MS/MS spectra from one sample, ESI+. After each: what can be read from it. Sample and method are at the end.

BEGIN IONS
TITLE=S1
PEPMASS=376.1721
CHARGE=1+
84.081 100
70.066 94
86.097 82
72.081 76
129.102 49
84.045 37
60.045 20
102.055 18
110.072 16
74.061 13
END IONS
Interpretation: [M+H]+ of C15H25N3O8; a weak lead is Leu-Asp-Glu, CC(C)CC(N)C(=O)NC(CC(=O)O)C(=O)NC(CCC(=O)O)C(=O)O or something close to it. (p = 0.52). tR 0.7 min.
Structure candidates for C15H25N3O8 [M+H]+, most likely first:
- Leu-Asp-Glu, CC(C)CC(N)C(=O)NC(CC(=O)O)C(=O)NC(CCC(=O)O)C(=O)O 8%
- Leu-Glu-Asp, CC(C)CC(N)C(=O)NC(CCC(=O)O)C(=O)NC(CC(=O)O)C(=O)O 8%
- something else 84%
Peaks:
- m/z 129.102 C6H13N2O+
- m/z 110.072 C5H8N3+
- m/z 102.055 C4H8NO2+
- m/z 86.097 C5H12N+
- m/z 84.081 C5H10N+
- m/z 84.045 C4H6NO+
- m/z 74.061 C3H8NO+
- m/z 72.081 C4H10N+
- m/z 70.066 C4H8N+
- m/z 60.045 C2H6NO+

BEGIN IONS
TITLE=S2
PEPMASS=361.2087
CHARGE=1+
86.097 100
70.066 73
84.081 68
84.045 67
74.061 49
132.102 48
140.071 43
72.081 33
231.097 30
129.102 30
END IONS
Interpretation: [M+H]+ of C15H28N4O6; a weak lead is Gln-Thr-Leu, CC(C)CC(NC(=O)C(NC(=O)C(N)CCC(N)=O)C(C)O)C(=O)O or something close to it. (p = 0.51). tR 1.6 min.
Structure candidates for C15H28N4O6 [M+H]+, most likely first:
- Gln-Thr-Leu, CC(C)CC(NC(=O)C(NC(=O)C(N)CCC(N)=O)C(C)O)C(=O)O 30%
- Gln-Thr-Ile, CCC(C)C(NC(=O)C(NC(=O)C(N)CCC(N)=O)C(C)O)C(=O)O 11%
- something else 59%
Peaks:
- m/z 140.071 C7H10NO2+
- m/z 132.102 C6H14NO2+
- m/z 129.102 C6H13N2O+
- m/z 86.097 C5H12N+
- m/z 84.081 C5H10N+
- m/z 84.045 C4H6NO+
- m/z 74.061 C3H8NO+
- m/z 72.081 C4H10N+
- m/z 70.066 C4H8N+

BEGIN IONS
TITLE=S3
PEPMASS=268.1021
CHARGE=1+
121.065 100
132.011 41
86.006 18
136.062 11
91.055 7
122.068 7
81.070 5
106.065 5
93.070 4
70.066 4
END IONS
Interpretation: Fragments with one fitting formula: 91.055 C7H7+, 81.070 C6H9+. No confident formula. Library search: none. tR 2.4 min.

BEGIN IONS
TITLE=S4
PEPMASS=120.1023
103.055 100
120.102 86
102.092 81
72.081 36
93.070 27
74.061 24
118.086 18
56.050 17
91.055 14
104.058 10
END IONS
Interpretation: Ion formula C5H14NO2+; adduct and structure open. tR 0.8 min.

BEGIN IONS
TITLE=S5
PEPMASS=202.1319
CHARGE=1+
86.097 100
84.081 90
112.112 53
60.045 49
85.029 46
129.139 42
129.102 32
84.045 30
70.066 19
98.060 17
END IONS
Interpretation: Fragments with one fitting formula: 129.139 C7H17N2+, 112.112 C7H14N+, 86.097 C5H12N+, 84.081 C5H10N+, 70.066 C4H8N+. Commonly read as 86.097 (leucine or isoleucine immonium), 84.081 (lysine or pipecolate immonium), 70.066 (proline immonium), though other structures fit. No confident formula. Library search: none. tR 1.7 min.

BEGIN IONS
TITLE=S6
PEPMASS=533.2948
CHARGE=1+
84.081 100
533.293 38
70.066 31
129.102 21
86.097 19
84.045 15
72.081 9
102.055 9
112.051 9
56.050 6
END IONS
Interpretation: Fragments with one fitting formula: 112.051 C4H6N3O+, 102.055 C4H8NO2+, 86.097 C5H12N+, 84.081 C5H10N+, 84.045 C4H6NO+, 72.081 C4H10N+, 70.066 C4H8N+, 56.050 C3H6N+. Commonly read as 86.097 (leucine or isoleucine immonium), 84.081 (lysine or pipecolate immonium), 84.045 (glutamate or glutamine fragment), though other structures fit. No confident formula. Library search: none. tR 1.0 min.

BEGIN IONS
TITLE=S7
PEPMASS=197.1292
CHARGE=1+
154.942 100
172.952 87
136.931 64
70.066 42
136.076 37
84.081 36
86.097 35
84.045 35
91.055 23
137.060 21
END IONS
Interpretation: Ion formula probably C10H17N2O2+. A better scan would help confirm this. (p = 0.72). tR 0.9 min.
Peaks:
- m/z 137.060 C8H9O2+ (loss of C2H8N2)
- m/z 136.076 C8H10NO+ (loss of C2H7NO)
- m/z 91.055 C7H7+
- m/z 86.097 C5H12N+
- m/z 84.081 C5H10N+
- m/z 84.045 C4H6NO+
- m/z 70.066 C4H8N+

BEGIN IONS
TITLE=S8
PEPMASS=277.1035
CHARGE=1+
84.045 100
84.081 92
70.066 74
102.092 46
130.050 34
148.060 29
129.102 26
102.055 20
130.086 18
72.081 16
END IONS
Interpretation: [M+H]+ of C10H16N2O7; a weak lead is .gamma.-Glutamyl-L-glutamic Acid, NC(CCC(=O)NC(CCC(=O)O)C(=O)O)C(=O)O or something close to it. (p = 0.59). tR 0.4 min.
Structure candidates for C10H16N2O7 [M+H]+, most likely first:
- .gamma.-Glutamyl-L-glutamic Acid, NC(CCC(=O)NC(CCC(=O)O)C(=O)O)C(=O)O 45%
- Glu-glu, NC(CCC(=O)O)C(=O)NC(CCC(=O)O)C(=O)O 11%
- something else 44%
Peaks:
- m/z 148.060 C5H10NO4+
- m/z 130.086 C6H12NO2+
- m/z 130.050 C5H8NO3+
- m/z 129.102 C6H13N2O+
- m/z 102.092 C5H12NO+
- m/z 102.055 C4H8NO2+
- m/z 84.081 C5H10N+
- m/z 84.045 C4H6NO+
- m/z 72.081 C4H10N+
- m/z 70.066 C4H8N+

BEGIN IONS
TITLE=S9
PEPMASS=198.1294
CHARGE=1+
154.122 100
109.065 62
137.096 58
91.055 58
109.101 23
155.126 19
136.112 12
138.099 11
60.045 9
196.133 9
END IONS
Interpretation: Ion formula C14H16N+; adduct and structure open. Some main peaks are unassigned, so the spectrum may be mixed. tR 2.4 min.

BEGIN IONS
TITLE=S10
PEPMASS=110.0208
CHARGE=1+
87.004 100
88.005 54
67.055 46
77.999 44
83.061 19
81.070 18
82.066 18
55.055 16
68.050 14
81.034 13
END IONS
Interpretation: Probably not a sample metabolite as such: magnesium adduct ion, MgC2H4N3O+. A better scan would help confirm this. (p = 0.89). tR 2.0 min.

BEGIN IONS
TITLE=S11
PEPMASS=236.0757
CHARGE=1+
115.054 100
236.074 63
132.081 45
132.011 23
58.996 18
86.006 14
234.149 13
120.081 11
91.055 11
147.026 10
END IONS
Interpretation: Fragments with one fitting formula: 132.081 C9H10N+, 120.081 C8H10N+, 115.054 C9H7+, 91.055 C7H7+. No confident formula. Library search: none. tR 2.4 min.

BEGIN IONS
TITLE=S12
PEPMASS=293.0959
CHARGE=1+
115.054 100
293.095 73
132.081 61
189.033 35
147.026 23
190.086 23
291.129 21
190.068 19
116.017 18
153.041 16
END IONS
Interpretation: Ion formula probably C14H17N2O3S+. (p = 0.52). tR 2.5 min.
Peaks:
- m/z 293.095 C14H17N2O3S+ (precursor)
- m/z 190.086 C11H12NO2+
- m/z 190.068 C11H12NS+
- m/z 189.033 C6H9N2O3S+
- m/z 147.026 C9H7S+
- m/z 132.081 C9H10N+
- m/z 116.017 C4H6NOS+
- m/z 115.054 C9H7+

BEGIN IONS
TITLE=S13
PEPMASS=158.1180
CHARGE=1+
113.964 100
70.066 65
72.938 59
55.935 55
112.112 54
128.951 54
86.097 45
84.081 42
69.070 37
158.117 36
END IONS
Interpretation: Mass differences fit CH2O2 to 112.112. Fragments with one fitting formula: 112.112 C7H14N+, 86.097 C5H12N+, 84.081 C5H10N+, 70.066 C4H8N+, 69.070 C5H9+. Commonly read as 86.097 (leucine or isoleucine immonium), 84.081 (lysine or pipecolate immonium), 70.066 (proline immonium), though other structures fit. No confident formula. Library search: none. tR 0.6 min.

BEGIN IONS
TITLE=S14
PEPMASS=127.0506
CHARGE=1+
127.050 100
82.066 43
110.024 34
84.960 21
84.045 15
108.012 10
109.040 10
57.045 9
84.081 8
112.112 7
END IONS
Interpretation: Likely formula C5H6N2O2 ([M+H]+, ion C5H7N2O2+). tR 0.6 min.

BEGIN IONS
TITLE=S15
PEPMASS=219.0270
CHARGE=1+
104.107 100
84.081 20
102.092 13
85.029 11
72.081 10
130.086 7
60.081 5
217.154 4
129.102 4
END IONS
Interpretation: Fragments with one fitting formula: 85.029 C4H5O2+. No confident formula. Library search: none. tR 0.3 min.

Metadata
Species: Mus musculus
Acquired on: Q Exactive Plus
Study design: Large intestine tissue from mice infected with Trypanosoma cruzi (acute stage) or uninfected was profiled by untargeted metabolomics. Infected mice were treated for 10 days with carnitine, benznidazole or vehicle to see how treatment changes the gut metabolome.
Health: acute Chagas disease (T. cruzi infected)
Time: 10 days of treatment
Treatment: vehicle
Intestine segment position: B
Material: large intestine tissue
Dataset: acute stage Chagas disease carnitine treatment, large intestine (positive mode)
